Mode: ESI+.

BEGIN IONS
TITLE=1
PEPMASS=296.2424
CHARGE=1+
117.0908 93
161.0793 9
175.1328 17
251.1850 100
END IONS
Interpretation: Tentatively CCOCC(C)OCC(C)OCC(C)OCC(C)O (C14H30O5, [M+NH4]+). Class: Organooxygen compounds. Estimated probability 0.62. Retention time: 2.4 min.
Chance of each structure for C14H30O5 [M+NH4]+: 62% CCOCC(C)OCC(C)OCC(C)OCC(C)O | 6% 2-[2-[2-(2-ethoxypropoxy)propoxy]propoxy]propan-1-ol, CCOC(C)COC(C)COC(C)COC(C)CO | 32% not listed
Peak formulas, by exact mass: 117.0908 = C6H13O2+ | 251.1850 = C12H27O5+ (loss of C2H7N)

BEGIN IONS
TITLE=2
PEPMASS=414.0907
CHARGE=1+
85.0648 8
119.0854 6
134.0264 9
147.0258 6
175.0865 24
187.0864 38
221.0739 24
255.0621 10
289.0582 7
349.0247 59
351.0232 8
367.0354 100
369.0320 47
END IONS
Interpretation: Precursor loses C2H7N to 369.0320. By mass alone: 119.0854 C9H11+, 85.0648 C5H9O+. Formula: undetermined. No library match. Retention time: 2.4 min.

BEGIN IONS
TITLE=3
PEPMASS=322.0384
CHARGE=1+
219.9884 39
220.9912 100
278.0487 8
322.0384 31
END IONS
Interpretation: Ion formula probably C12H14ClN3NaO2S+. Estimated probability 0.59. Retention time: 2.4 min.
Chance of each structure for C12H14ClN3O2S [M+Na]+: 28% COCCNC(=O)Nc1nc2c(C)ccc(Cl)c2s1 | 72% not listed
Peak formulas, by exact mass: 219.9884 = C7H4ClN3NaO2+ | 220.9912 = C8H7ClN2NaS+ | 278.0487 = C11H14ClN3NaS+ (loss of CO2) | 322.0384 = precursor

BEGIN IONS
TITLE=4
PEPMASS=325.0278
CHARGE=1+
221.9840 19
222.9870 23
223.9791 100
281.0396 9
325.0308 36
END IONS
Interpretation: Likely inorganic or metal-containing ion. Estimated probability 0.80. Retention time: 2.5 min.

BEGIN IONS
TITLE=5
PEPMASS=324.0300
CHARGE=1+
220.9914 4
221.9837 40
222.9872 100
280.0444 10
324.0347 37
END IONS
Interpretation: Likely inorganic or metal-containing ion. Estimated probability 0.80. Retention time: 2.5 min.

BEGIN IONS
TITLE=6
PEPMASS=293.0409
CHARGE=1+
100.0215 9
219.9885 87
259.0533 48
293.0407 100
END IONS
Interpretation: Ion C13H13N2O2S2+, likely [M+H]+ of C13H12N2O2S2; structure open. Estimated probability 0.79. Retention time: 2.6 min.
Peak formulas, by exact mass: 100.0215 = C4H6NS+ | 219.9885 = C10H6NOS2+ (loss of C3H7NO) | 259.0533 = C13H11N2O2S+ (loss of H2S) | 293.0407 = precursor

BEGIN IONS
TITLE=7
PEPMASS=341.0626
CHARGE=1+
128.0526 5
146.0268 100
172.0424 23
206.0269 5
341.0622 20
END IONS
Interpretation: Ion formula probably C14H17N2O4S2+. Estimated probability 0.58. Retention time: 2.6 min.
Peak formulas, by exact mass: 128.0526 = C6H10NS+ | 146.0268 = C5H8NO2S+ | 172.0424 = C7H10NO2S+ | 206.0269 = C10H8NO2S+ | 341.0622 = precursor

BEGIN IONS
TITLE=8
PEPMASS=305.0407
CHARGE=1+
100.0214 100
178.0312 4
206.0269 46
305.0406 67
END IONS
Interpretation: Ion C14H13N2O2S2+, likely [M+H]+ of C14H12N2O2S2; structure open. Estimated probability 0.78. Retention time: 2.6 min.
Peak formulas, by exact mass: 100.0214 = C4H6NS+ | 178.0312 = C9H8NOS+ | 206.0269 = C10H8NO2S+ (loss of C4H5NS) | 305.0406 = precursor

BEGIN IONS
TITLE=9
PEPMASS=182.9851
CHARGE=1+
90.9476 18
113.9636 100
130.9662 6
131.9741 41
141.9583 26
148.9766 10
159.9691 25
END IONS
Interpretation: Likely inorganic or metal-containing ion. Estimated probability 0.80. Retention time: 2.6 min.

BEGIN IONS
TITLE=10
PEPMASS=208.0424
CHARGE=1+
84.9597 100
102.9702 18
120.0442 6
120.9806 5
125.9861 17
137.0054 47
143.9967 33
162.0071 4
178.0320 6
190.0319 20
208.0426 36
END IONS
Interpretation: Likely inorganic or metal-containing ion. Estimated probability 0.80. Retention time: 2.7 min.

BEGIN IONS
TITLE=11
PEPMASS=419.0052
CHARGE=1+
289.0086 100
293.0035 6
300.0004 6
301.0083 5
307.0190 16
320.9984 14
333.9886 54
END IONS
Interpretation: Probably not a sample metabolite as such: iron adduct ion, FeC17H15O9+. Estimated probability 0.53. Retention time: 2.7 min.

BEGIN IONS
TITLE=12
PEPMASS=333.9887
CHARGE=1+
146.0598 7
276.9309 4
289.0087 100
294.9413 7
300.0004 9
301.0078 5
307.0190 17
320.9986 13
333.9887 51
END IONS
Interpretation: Tentative formulas, best first: C15H13BrNOS+ 0.20. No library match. Retention time: 2.7 min.

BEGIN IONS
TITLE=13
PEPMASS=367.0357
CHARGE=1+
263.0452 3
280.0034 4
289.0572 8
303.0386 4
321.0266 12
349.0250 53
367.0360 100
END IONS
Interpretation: Precursor loses H2O to 349.0250. Tentative formulas, best first: C16H10F3N2O3S+ 0.55; C19H9F2N2O2S+ 0.45. If right, neutral C16H9F3N2O3S, [M+H]+. Under C16H10F3N2O3S+: fragment formulas: 349.0250 C16H8F3N2O2S+, 289.0572 C15H8F3N2O+. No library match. Retention time: 2.7 min.

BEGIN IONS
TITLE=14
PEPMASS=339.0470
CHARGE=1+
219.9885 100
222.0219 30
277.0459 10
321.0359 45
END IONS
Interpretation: Ion formula probably C14H15N2O4S2+. Estimated probability 0.61. Retention time: 2.8 min.
Peak formulas, by exact mass: 219.9885 = C10H6NOS2+ | 222.0219 = C10H8NO3S+ | 277.0459 = C13H13N2OS2+ (loss of CH2O3) | 321.0359 = C14H13N2O3S2+ (loss of H2O)

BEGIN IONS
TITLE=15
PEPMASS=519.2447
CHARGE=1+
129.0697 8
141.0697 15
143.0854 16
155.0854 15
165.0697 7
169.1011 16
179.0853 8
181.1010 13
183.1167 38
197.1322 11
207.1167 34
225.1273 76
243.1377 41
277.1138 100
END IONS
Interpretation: Ion formula probably C25H35N4O8+. Estimated probability 0.82. Retention time: 2.8 min.
Peak formulas, by exact mass: 129.0697 = C10H9+ | 141.0697 = C11H9+ | 143.0854 = C11H11+ | 155.0854 = C12H11+ | 165.0697 = C13H9+ | 169.1011 = C13H13+ | 179.0853 = C14H11+ | 181.1010 = C14H13+ | 183.1167 = C14H15+ | 197.1322 = C15H17+ | 207.1167 = C16H15+ | 225.1273 = C16H17O+ | 243.1377 = C16H19O2+ | 277.1138 = C9H17N4O6+

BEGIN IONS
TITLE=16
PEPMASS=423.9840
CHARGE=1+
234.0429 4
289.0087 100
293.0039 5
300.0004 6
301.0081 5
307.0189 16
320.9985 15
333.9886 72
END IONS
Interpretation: Tentative formulas, best first: C17H15BrNO5S+ 0.26. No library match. Retention time: 2.8 min.

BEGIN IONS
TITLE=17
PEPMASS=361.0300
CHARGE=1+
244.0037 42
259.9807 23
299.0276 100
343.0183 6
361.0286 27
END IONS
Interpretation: Tentative formulas, best first: C16H10FN2O5S+ 0.56. If right, neutral C16H9FN2O5S, [M+H]+. Under C16H10FN2O5S+: peaks explained: 343.0183 C16H8FN2O4S+, 299.0276 C15H8FN2O2S+. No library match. Retention time: 2.8 min.

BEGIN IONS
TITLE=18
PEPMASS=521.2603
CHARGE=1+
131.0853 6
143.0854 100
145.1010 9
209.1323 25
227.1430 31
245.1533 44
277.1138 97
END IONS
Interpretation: Ion formula probably C25H37N4O8+. Estimated probability 0.85. Retention time: 2.8 min.
Peak formulas, by exact mass: 131.0853 = C10H11+ | 143.0854 = C11H11+ | 145.1010 = C11H13+ | 209.1323 = C16H17+ | 227.1430 = C16H19O+ | 245.1533 = C16H21O2+ | 277.1138 = C9H17N4O6+

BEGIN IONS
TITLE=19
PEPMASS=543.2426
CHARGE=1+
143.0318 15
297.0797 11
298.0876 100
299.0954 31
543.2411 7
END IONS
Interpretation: Ion C25H36N4NaO8+, likely [M+Na]+ of C25H36N4O8; structure open. This ion alone may not settle the call. Estimated probability 0.74. Retention time: 2.8 min.
Peak formulas, by exact mass: 297.0797 = C9H14N4NaO6+ | 299.0954 = C9H16N4NaO6+ | 543.2411 = precursor

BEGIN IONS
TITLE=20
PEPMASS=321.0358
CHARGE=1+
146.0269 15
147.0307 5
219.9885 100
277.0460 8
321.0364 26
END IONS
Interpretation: Tentative formulas, best first: C14H13N2O3S2+ 0.78. If right, neutral C14H12N2O3S2, [M+H]+. Under C14H13N2O3S2+: fragments: 277.0460 C13H13N2OS2+, 219.9885 C10H6NOS2+, 146.0269 C5H8NO2S+. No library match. Retention time: 2.9 min.

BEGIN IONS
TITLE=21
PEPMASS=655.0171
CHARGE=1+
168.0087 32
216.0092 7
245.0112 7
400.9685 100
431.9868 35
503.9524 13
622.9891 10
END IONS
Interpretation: Likely inorganic or metal-containing ion. Estimated probability 0.80. Retention time: 2.9 min.

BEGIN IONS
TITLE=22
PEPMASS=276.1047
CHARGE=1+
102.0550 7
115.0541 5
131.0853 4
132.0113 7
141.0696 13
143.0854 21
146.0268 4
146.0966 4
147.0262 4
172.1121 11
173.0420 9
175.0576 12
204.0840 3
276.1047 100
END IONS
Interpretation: Ion formula probably C15H18NO2S+. Estimated probability 0.52. Retention time: 2.9 min.
Peak formulas, by exact mass: 102.0550 = C4H8NO2+ | 115.0541 = C9H7+ | 131.0853 = C10H11+ | 132.0113 = C4H6NO2S+ | 141.0696 = C11H9+ | 143.0854 = C11H11+ | 146.0268 = C5H8NO2S+ | 146.0966 = C10H12N+ | 147.0262 = C9H7S+ | 172.1121 = C12H14N+ | 173.0420 = C11H9S+ | 175.0576 = C11H11S+ | 204.0840 = C12H14NS+ (loss of C3H4O2) | 276.1047 = precursor

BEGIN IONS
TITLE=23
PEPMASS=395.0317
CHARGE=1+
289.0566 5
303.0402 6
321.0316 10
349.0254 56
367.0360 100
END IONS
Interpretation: Precursor loses CO to 367.0360, CH2O2 to 349.0254, C2H2O3 to 321.0316. Tentative formulas, best first: C13H16ClN2O8S+ 0.13. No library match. Retention time: 3.0 min.

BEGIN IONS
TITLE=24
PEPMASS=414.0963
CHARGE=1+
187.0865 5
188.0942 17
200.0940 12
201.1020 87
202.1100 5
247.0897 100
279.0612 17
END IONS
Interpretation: Tentative formulas, best first: C16H20N3O8S+ 0.85. If right, neutral C16H19N3O8S, [M+H]+. Under C16H20N3O8S+: main product ions: 279.0612 C12H11N2O6+, 247.0897 C13H15N2OS+, 201.1020 C12H13N2O+, 187.0865 C11H11N2O+. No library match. Retention time: 3.0 min.

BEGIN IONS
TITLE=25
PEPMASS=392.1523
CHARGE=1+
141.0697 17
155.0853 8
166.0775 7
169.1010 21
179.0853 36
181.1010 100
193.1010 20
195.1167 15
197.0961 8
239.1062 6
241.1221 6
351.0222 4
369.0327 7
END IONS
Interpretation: Tentative formulas, best first: C20H26NO5S+ 0.74; C23H23ClN3O+ 0.12. If right, neutral C20H25NO5S, [M+H]+. Under C20H26NO5S+: fragment formulas: 241.1221 C16H17O2+, 239.1062 C16H15O2+, 197.0961 C14H13O+, 195.1167 C15H15+, 193.1010 C15H13+, 181.1010 C14H13+, 179.0853 C14H11+, 169.1010 C13H13+, 155.0853 C12H11+, 141.0697 C11H9+. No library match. Retention time: 3.0 min.

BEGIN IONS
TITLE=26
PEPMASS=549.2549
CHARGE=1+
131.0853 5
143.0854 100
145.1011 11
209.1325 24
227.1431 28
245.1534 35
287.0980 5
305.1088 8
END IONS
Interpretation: Tentative formulas, best first: C25H41O13+ 0.87; C26H37N4O9+ 0.08. If right, neutral C25H40O13, [M+H]+. Under C25H41O13+: fragment formulas: 305.1088 C9H21O11+, 287.0980 C9H19O10+, 245.1534 C16H21O2+, 227.1431 C16H19O+, 209.1325 C16H17+, 145.1011 C11H13+, 143.0854 C11H11+, 131.0853 C10H11+. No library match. Retention time: 3.1 min.

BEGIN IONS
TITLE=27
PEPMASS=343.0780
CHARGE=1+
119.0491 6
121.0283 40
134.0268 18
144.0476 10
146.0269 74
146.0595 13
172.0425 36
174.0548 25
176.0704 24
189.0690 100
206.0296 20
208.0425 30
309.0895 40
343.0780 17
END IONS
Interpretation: Ion C14H19N2O4S2+, likely [M+H]+ of C14H18N2O4S2; structure open. Estimated probability 0.71. Retention time: 3.1 min.
Peak formulas, by exact mass: 119.0491 = C8H7O+ | 121.0283 = C7H5O2+ | 134.0268 = C4H8NO2S+ | 144.0476 = C6H10NOS+ | 146.0269 = C5H8NO2S+ | 146.0595 = C9H8NO+ | 172.0425 = C7H10NO2S+ | 174.0548 = C10H8NO2+ | 176.0704 = C10H10NO2+ | 189.0690 = C7H13N2O2S+ | 206.0296 = C7H12NO2S2+ | 208.0425 = C10H10NO2S+ | 309.0895 = C14H17N2O4S+ (loss of H2S) | 343.0780 = precursor

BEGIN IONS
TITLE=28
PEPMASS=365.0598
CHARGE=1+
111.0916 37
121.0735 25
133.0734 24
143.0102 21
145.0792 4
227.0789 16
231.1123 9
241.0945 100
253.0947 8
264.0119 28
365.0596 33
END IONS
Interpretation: Ion formula probably C14H18N2NaO4S2+. This ion alone may not settle the call. Estimated probability 0.70. Retention time: 3.1 min.
Peak formulas, by exact mass: 111.0916 = C6H11N2+ | 121.0735 = C5H10N2Na+ | 133.0734 = C6H10N2Na+ | 143.0102 = C7H4NaO2+ | 145.0792 = C6H13N2S+ | 227.0789 = C11H12N2NaO2+ | 231.1123 = C13H15N2O2+ | 241.0945 = C12H14N2NaO2+ | 253.0947 = C13H14N2NaO2+ | 264.0119 = C10H11NNaO2S2+ | 365.0596 = precursor

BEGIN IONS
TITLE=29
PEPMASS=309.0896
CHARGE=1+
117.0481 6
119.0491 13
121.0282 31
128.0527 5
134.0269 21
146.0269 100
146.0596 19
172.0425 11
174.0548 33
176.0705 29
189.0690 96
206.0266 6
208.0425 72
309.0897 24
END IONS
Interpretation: Probably not a sample metabolite as such: calcium adduct ion, CaC14H18N2O2Na+. Estimated probability 0.51. Retention time: 3.1 min.

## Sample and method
Source: Pseudomonas
Instrument: Q Exactive
Run details: fraction: 4
Study: Fractions Pseudomonas
